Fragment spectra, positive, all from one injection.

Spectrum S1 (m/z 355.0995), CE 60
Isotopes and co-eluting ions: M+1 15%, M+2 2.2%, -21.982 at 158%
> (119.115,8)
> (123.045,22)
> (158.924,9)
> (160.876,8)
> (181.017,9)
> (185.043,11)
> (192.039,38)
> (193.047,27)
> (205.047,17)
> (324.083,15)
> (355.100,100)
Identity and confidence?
Ion formula probably C14H20NaO9+. tR 2.5 min.
Candidates for C14H20O9 [M+Na]+, with the chance of each: COc1ccc(O)c(OC2OC(CO)C(O)C(O)C2O)c1OC: 0.22; Leonuriside A, COc1cc(O)cc(OC)c1OC1OC(CO)C(O)C(O)C1O: 0.11; Koaburaside, COc1cc(OC2OC(CO)C(O)C(O)C2O)cc(OC)c1O: 0.05; COc1c(OC2OC(CO)C(O)C(O)C2O)ccc(CO)c1O: 0.04; something else: 0.58
Assigned peaks: 355.100 = C14H20NaO9+ (precursor); 205.047 = C9H10NaO4+; 193.047 = C8H10NaO4+; 192.039 = C8H9NaO4+•; 185.043 = C6H10NaO5+; 123.045 = C7H7O2+

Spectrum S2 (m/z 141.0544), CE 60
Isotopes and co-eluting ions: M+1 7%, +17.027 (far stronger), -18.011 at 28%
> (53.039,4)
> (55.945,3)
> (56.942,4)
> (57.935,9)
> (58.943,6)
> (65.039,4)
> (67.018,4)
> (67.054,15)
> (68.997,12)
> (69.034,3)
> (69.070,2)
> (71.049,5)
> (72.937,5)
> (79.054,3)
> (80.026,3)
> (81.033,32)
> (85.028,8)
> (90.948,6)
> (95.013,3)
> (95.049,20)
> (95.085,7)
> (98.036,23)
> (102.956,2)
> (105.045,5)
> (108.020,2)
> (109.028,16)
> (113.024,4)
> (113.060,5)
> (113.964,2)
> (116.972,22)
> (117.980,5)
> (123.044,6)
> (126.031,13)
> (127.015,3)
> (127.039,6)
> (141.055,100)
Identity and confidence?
Likely formula C7H8O3 ([M+H]+, ion C7H9O3+). tR 2.6 min.
Assigned peaks: 141.055 = C7H9O3+ (precursor); 127.039 = C6H7O3+ loss of CH2; 126.031 = C6H6O3+•; 123.044 = C7H7O2+ loss of H2O; 113.060 = C6H9O2+ loss of CO; 113.024 = C5H5O3+ loss of C2H4; 109.028 = C6H5O2+ loss of CH4O; 95.049 = C6H7O+ loss of CH2O2; 95.013 = C5H3O2+ loss of C2H6O; 85.028 = C4H5O2+ loss of C3H4O; 81.033 = C5H5O+ loss of C2H4O2; 79.054 = C6H7+ loss of CH2O3; 71.049 = C4H7O+ loss of C3H2O2; 69.070 = C5H9+ loss of C2O3; 69.034 = C4H5O+ loss of C3H4O2; 68.997 = C3HO2+ loss of C4H8O; 67.054 = C5H7+ loss of C2H2O3; 67.018 = C4H3O+ loss of C3H6O2; 65.039 = C5H5+ loss of C2H4O3; 53.039 = C4H5+ loss of C3H4O3

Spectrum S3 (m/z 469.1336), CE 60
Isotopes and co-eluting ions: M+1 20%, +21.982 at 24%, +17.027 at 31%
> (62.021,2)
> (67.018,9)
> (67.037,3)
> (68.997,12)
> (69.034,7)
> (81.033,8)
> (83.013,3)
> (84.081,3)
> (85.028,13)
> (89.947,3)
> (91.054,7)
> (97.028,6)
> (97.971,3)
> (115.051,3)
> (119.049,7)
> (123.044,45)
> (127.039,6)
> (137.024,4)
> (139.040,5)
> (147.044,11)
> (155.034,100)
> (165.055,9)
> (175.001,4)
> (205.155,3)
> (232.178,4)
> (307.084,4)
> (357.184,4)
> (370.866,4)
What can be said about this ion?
Likely formula C21H24O12 ([M+H]+, ion C21H25O12+). tR 3.0 min.
Candidates for C21H24O12 [M+H]+, with the chance of each: OCC1OC(Oc2c(O)cc(O)c3c2OC(c2ccc(O)c(O)c2)C(O)C3)C(O)C(O)C1O: 0.13; something else: 0.87
Assigned peaks: 165.055 = C9H9O3+; 155.034 = C7H7O4+; 147.044 = C9H7O2+; 139.040 = C7H7O3+; 137.024 = C7H5O3+; 127.039 = C6H7O3+; 123.044 = C7H7O2+; 119.049 = C8H7O+; 97.028 = C5H5O2+; 91.054 = C7H7+; 85.028 = C4H5O2+; 81.033 = C5H5O+; 69.034 = C4H5O+; 68.997 = C3HO2+; 67.018 = C4H3O+

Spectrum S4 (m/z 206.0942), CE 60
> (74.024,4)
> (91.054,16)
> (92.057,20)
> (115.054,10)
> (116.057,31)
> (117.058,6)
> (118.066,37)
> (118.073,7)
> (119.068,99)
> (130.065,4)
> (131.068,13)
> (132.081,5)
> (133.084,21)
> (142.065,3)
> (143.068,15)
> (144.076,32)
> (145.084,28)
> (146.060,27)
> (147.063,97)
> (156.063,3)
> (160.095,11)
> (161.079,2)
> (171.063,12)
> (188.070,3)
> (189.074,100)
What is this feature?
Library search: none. No formula scored well. Low-mass fragments fit 115.054 C9H7+, 91.054 C7H7+. Often a marker: 91.054 (benzyl or tropylium); isomers are possible. The spectrum may be mixed. tR 3.1 min.

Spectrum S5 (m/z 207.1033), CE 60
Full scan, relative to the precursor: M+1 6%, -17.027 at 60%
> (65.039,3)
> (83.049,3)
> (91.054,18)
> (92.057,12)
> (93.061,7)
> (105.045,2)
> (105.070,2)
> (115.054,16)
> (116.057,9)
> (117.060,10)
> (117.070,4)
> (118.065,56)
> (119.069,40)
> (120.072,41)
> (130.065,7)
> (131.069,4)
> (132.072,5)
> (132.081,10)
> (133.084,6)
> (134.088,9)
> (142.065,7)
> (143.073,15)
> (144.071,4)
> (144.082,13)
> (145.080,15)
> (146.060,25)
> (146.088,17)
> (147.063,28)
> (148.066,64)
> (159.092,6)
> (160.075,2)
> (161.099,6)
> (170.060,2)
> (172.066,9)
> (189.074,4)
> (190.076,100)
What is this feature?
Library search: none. No formula scored well. Neutral losses: NH3 to 190.076. Low-mass fragments fit 142.065 C10H8N+, 132.081 C9H10N+, 130.065 C9H8N+, 115.054 C9H7+, 91.054 C7H7+. Often a marker: 91.054 (benzyl or tropylium); isomers are possible. tR 3.2 min.

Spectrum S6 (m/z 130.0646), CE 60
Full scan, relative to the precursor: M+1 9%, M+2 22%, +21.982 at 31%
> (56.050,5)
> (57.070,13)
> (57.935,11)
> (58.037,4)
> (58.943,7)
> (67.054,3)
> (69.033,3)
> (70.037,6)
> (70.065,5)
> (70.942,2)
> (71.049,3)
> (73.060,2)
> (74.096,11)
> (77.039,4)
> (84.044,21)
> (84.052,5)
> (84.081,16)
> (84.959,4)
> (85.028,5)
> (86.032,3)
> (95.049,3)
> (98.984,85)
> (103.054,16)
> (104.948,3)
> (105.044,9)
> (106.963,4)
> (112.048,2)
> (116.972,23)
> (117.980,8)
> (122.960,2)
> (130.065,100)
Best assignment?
Ion formula C9H8N+; adduct and structure open. Possibly formed in the source. Some main peaks are unassigned, so the spectrum may be mixed. tR 3.2 min.

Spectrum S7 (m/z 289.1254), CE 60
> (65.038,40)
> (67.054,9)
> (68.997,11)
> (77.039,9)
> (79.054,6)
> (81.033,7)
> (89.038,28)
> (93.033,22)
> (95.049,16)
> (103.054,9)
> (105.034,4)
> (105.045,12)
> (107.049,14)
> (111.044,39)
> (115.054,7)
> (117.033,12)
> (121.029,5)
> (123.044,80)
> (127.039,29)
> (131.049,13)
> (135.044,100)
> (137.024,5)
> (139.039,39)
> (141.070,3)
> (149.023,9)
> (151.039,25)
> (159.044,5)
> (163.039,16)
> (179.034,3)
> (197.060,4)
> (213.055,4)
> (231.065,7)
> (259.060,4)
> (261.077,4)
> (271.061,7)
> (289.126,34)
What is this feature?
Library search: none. Formula candidates: C11H22NaO7+ 0.34; C17H21O2S+ 0.11. Low-mass fragments fit 123.044 C7H7O2+, 115.054 C9H7+, 111.044 C6H7O2+, 107.049 C7H7O+, 105.045 C6H5N2+, 103.054 C8H7+, 95.049 C6H7O+, 93.033 C6H5O+, 89.038 C7H5+, 81.033 C5H5O+, 79.054 C6H7+, 77.039 C6H5+, 67.054 C5H7+, 65.038 C5H5+. The spectrum may be mixed. tR 3.2 min.

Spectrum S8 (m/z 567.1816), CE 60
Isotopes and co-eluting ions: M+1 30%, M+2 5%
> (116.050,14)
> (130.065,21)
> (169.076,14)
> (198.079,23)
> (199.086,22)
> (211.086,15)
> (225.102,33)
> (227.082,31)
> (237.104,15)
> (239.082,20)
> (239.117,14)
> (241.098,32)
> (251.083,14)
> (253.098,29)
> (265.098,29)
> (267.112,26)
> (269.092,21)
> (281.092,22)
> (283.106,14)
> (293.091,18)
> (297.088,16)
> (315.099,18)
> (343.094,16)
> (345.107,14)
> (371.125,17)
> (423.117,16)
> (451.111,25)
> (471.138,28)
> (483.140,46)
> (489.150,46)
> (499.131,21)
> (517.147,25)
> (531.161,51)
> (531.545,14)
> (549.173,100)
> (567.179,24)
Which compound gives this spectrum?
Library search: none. Formula candidates: C26H35N2O8S2+ 0.13. Neutral losses: 2 H2O to 531.161. Low-mass fragments fit 169.076 C11H9N2+, 130.065 C9H8N+. Often a marker: 130.065 (indole methylene); isomers are possible. tR 3.3 min.

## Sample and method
Source: Quercus ilex
Instrument: Thermo Q Exactive Orbitrap
Study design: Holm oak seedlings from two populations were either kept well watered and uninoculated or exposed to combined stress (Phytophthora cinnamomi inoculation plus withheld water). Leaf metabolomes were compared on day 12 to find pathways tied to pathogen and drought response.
Sample: method: positive mode; material: leaf; time: day 12; treatment: control (watered, not inoculated); chromatography: Reversed phase; ACQUITY UPLC BEH C18 (100 x 2.1mm,1.7um)
Dataset: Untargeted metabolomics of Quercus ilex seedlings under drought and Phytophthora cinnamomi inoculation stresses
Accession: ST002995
